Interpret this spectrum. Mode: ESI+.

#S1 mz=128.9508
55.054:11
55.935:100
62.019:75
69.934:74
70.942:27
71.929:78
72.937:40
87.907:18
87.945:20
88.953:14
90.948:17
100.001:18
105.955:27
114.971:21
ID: Reads as inorganic or metal-containing ion. (p = 0.80). tR 76 s.

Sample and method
Sample: run type: blank; method: Orbitrap ID-X, LC-MS/MS
Dataset: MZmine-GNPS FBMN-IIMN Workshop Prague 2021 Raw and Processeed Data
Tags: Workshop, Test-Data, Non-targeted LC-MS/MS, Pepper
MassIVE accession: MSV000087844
